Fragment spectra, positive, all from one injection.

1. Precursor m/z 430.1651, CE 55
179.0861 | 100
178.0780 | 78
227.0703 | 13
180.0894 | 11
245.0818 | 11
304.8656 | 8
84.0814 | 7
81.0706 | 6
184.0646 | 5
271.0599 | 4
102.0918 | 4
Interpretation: Ion formula probably C26H24NO5+. Observed at 464 s.
Assigned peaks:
245.0818 C14H13O4+
227.0703 C14H11O3+
179.0861 C14H11+
178.0780 C14H10+•
102.0918 C5H12NO+
84.0814 C5H10N+
81.0706 C6H9+

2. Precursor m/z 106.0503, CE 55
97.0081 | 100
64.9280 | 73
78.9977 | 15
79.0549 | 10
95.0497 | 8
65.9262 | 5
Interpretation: The ion is C3H8NO3+. Some main peaks are unassigned, so the spectrum may be mixed. Observed at 463 s.

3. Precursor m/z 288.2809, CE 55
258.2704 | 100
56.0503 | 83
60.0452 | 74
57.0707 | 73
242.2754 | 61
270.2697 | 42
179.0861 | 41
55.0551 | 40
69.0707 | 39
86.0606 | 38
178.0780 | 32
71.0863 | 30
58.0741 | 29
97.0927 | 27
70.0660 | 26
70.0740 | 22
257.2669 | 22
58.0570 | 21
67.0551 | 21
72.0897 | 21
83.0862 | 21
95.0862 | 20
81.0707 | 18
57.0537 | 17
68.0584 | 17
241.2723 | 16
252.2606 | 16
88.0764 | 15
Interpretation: Ion formula probably C17H36NO2+. The selected precursor is its M+2 isotope peak. Observed at 463 s.

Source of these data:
Species: Bacteroides thetaiotaomicron
Acquired on: Thermo Q-Exactive HF
Sample: material: microbial cells; strain: ATCC 29148; time: 24 h; treatment: 13C-labelled inulin tracer; method: Fmoc-derivatization-LC-HRMS
Title: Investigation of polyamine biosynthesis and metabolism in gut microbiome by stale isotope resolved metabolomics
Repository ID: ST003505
